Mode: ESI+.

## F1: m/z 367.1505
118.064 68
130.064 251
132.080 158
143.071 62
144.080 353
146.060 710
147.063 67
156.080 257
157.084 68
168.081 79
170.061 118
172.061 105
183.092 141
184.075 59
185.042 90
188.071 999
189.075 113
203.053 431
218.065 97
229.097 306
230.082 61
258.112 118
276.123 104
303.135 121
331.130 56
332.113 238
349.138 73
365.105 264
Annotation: Likely 1-beta-D-Glucopyranosyl-L-tryptophan, NC(Cc1cn(C2OC(CO)C(O)C(O)C2O)c2ccccc12)C(=O)O (C17H22N2O7, [M+H]+). Class: Nucleoside and nucleotide analogues. Estimated probability 0.70. Retention time: 50 s.
Peaks:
  349.138: C17H21N2O6+ (loss of H2O)
  332.113: C17H18NO6+ (loss of H2O + NH3)
  276.123: C15H18NO4+ (loss of C2H5NO3)
  258.112: C15H16NO3+
  229.097: C13H13N2O2+
  218.065: C8H12NO6+
  188.071: C11H10NO2+
  184.075: C12H10NO+
  168.081: C12H10N+
  156.080: C11H10N+
  146.060: C9H8NO+
  144.080: C10H10N+
  132.080: C9H10N+
  130.064: C9H8N+ indolylmethyl (quinolinium)
Ranked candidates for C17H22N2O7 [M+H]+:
  1-beta-D-Glucopyranosyl-L-tryptophan, NC(Cc1cn(C2OC(CO)C(O)C(O)C2O)c2ccccc12)C(=O)O: 70%
  Tryptophan 2-C-mannoside, NC(Cc1c(C2OC(CO)C(O)C(O)C2O)[nH]c2ccccc12)C(=O)O: 9%
  something else: 21%

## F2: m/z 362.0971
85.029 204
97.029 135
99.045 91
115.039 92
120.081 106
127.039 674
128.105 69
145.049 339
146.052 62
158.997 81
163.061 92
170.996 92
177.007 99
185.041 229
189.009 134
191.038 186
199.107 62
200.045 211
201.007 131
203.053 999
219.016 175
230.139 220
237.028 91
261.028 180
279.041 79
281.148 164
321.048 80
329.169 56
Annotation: Low-mass fragments fit 145.049 C6H9O4+, 127.039 C6H7O3+, 120.081 C8H10N+, 115.039 C5H7O3+, 85.029 C4H5O2+. No confident formula. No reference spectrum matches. Retention time: 28 s.

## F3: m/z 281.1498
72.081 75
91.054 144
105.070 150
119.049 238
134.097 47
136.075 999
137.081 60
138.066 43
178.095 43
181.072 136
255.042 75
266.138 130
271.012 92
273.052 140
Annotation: [M+H]+ of C14H20N2O4; a weak lead is Tyrosyl-Valine, CC(C)C(NC(=O)C(N)Cc1ccc(O)cc1)C(=O)O or something close to it. Class: Carboxylic acids and derivatives. Estimated probability 0.60. Retention time: 41 s.
Peaks:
  136.075: C8H10NO+
  134.097: C9H12N+
  119.049: C8H7O+
  105.070: C8H9+
  91.054: C7H7+
  72.081: C4H10N+
Ranked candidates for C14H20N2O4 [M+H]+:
  Tyrosyl-Valine, CC(C)C(NC(=O)C(N)Cc1ccc(O)cc1)C(=O)O: 60%
  something else: 40%

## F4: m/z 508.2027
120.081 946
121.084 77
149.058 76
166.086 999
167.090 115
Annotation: Tentative composition C21H34NO13+. This ion alone may not settle the call. Estimated probability 0.83. Retention time: 32 s.
Peaks:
  166.086: C9H12NO2+
  120.081: C8H10N+

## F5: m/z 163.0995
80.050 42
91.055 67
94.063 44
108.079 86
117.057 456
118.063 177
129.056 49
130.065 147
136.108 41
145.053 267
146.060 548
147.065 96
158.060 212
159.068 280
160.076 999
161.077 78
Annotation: Neutral losses: C2H6O to 117.057. No confident formula. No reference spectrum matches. Retention time: 200 s.

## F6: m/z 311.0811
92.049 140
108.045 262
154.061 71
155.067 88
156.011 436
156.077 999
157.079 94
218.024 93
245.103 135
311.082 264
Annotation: Likely Sulfadimethoxine, COc1cc(NS(=O)(=O)c2ccc(N)cc2)nc(OC)n1 (C12H14N4O4S, [M+H]+). Class: Benzene and substituted derivatives. Estimated probability 0.79. Retention time: 260 s.
Peaks:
  311.082: C12H15N4O4S+ precursor
  245.103: C12H13N4O2+ (loss of H2O2S)
  156.077: C6H10N3O2+ (piece *Nc1cc(OC)nc(OC)n1)
  156.011: C6H6NO2S+ (piece *S(=O)(=O)c1ccc(N)cc1)
  154.061: C6H8N3O2+ (piece *Nc1cc(OC)nc(OC)n1)
  108.045: C6H6NO+
  92.049: C6H6N+ (piece *c1ccc(N)cc1)
Ranked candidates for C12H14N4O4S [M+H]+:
  Sulfadimethoxine, COc1cc(NS(=O)(=O)c2ccc(N)cc2)nc(OC)n1: 79%
  sulphamoprine, COc1cc(OC)nc(NS(=O)(=O)c2ccc(N)cc2)n1: 9%
  Sulfadoxine, COc1ncnc(NS(=O)(=O)c2ccc(N)cc2)c1OC: 5%
  something else: 7%

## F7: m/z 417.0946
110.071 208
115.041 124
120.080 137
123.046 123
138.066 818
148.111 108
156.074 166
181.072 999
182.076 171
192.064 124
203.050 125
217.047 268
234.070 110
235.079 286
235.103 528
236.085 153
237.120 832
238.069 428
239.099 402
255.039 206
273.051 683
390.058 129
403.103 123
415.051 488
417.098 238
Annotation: Low-mass fragments fit 138.066 C6H8N3O+, 120.080 C8H10N+, 110.071 C5H8N3+. No confident formula. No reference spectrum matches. Retention time: 43 s.

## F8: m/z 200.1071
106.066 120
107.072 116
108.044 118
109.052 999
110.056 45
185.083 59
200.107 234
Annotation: [M+H]+ of C13H13NO; a weak lead is 3-(4-methylanilino)phenol, Cc1ccc(Nc2cccc(O)c2)cc1 or something close to it. Class: Benzene and substituted derivatives. Estimated probability 0.51. Retention time: 336 s.
Peaks:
  200.107: C13H14NO+ precursor
  109.052: C6H7NO+•
  108.044: C6H6NO+ (loss of C7H8)
  107.072: C7H9N+•
  106.066: C7H8N+ (loss of C6H6O)

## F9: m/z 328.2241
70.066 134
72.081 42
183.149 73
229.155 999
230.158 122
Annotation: [M+H]+ of C16H29N3O4; a weak lead is Diprotin B, CC(C)CC(NC(=O)C1CCCN1C(=O)C(N)C(C)C)C(=O)O or something close to it. Class: Carboxylic acids and derivatives. Estimated probability 0.52. Retention time: 179 s.
Peaks:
  229.155: C11H21N2O3+ (loss of C5H9NO)
  183.149: C10H19N2O+
  72.081: C4H10N+
  70.066: C4H8N+
Ranked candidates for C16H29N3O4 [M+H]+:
  Diprotin B, CC(C)CC(NC(=O)C1CCCN1C(=O)C(N)C(C)C)C(=O)O: 30%
  CCC(C)C(NC(=O)C1CCCN1C(=O)C(N)C(C)C)C(=O)O: 11%
  something else: 59%

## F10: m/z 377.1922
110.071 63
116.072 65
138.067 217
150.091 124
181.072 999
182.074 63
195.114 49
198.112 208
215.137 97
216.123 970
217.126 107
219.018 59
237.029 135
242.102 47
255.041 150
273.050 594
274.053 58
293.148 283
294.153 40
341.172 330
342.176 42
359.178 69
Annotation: Ion formula C16H29N2O8+; adduct and structure open. This scan alone may not settle the call. Retention time: 43 s.

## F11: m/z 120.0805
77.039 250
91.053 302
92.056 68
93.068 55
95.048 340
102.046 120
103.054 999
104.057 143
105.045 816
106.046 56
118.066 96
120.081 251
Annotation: Ion formula C8H10N+; adduct and structure open. This scan alone may not settle the call. Retention time: 31 s.

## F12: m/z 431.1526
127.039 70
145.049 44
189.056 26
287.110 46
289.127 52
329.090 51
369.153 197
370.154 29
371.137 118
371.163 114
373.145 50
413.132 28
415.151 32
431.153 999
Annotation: Likely formula C17H28O11 ([M+Na]+, ion C17H28NaO11+). Retention time: 177 s.

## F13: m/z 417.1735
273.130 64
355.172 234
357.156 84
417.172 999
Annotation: [M+Na]+ of C17H30O10; a weak lead is CCCC(C)OC1OC(COC(=O)CC(C)(O)CC(=O)O)C(O)C(O)C1O or something close to it. Estimated probability 0.51. Retention time: 234 s.
Peaks:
  417.172: C17H30NaO10+ precursor
  355.172: C16H28NaO7+ (loss of CH2O3)
  273.130: C11H22NaO6+
Ranked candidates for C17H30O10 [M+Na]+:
  CCCC(C)OC1OC(COC(=O)CC(C)(O)CC(=O)O)C(O)C(O)C1O: 41%
  something else: 59%

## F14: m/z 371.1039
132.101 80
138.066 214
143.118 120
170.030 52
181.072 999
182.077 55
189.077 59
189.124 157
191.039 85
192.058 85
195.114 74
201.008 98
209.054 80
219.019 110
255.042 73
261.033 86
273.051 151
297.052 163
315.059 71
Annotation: Low-mass fragments fit 143.118 C7H15N2O+, 138.066 C6H8N3O+. No confident formula. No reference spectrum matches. Retention time: 41 s.

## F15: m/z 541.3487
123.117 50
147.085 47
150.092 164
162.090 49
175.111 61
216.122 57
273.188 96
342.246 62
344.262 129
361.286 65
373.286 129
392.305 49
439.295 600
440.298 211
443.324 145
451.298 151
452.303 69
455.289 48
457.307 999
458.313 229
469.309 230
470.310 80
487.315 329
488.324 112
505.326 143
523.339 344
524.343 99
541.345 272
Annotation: Likely formula C28H48N2O8 ([M+H]+, ion C28H49N2O8+). Retention time: 317 s.

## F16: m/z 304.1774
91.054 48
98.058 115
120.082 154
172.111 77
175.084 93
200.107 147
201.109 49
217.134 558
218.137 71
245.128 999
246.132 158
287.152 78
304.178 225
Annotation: Likely N=C(N)NCCCC1NC(=O)C(Cc2ccccc2)NC1=O or a close isomer (C15H21N5O2, [M+H]+). Class: Carboxylic acids and derivatives. Estimated probability 0.74. Retention time: 49 s.
Peaks:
  304.178: C15H22N5O2+ precursor
  245.128: C14H17N2O2+ (loss of CH5N3)
  217.134: C13H17N2O+ (loss of C2H5N3O)
  200.107: C13H14NO+
  172.111: C12H14N+
  91.054: C7H7+
Ranked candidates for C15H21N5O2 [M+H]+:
  N=C(N)NCCCC1NC(=O)C(Cc2ccccc2)NC1=O: 74%
  something else: 26%

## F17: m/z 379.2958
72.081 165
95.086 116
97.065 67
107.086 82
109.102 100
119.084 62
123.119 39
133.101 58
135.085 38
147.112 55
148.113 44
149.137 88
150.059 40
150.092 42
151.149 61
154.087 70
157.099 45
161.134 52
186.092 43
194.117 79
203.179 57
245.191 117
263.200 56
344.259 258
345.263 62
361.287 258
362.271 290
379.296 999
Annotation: Tentative composition C22H39N2O3+. Retention time: 316 s.

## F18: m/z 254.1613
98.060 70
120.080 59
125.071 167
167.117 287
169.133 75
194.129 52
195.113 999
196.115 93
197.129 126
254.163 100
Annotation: [M+H]+ of C11H19N5O2; a weak lead is Verpacamide A, NC(N)=NCCCC1NC(=O)C2CCCN2C1=O or something close to it. Class: Carboxylic acids and derivatives. Estimated probability 0.67. Retention time: 26 s.
Peaks:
  254.163: C11H20N5O2+ precursor
  197.129: C10H17N2O2+ (loss of CH3N3)
  195.113: C10H15N2O2+ (loss of CH5N3)
  194.129: C10H16N3O+ (loss of CH4N2O)
  169.133: C9H17N2O+ (loss of C2H3N3O)
  167.117: C7H13N5+•
  125.071: C6H9N2O+
  120.080: C8H10N+
  98.060: C5H8NO+
Ranked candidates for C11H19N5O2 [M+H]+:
  Verpacamide A, NC(N)=NCCCC1NC(=O)C2CCCN2C1=O: 67%
  something else: 33%

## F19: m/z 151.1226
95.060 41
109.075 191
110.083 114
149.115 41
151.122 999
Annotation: Ion formula C9H15N2+; adduct and structure open. This scan alone may not settle the call. Retention time: 51 s.

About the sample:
Source given for the study: food metagenome
Acquired on: maXis
Extract: ethanol
Material: food and beverage
Method: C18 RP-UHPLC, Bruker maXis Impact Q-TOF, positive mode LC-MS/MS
Study: Global Foodomics dataset 3500
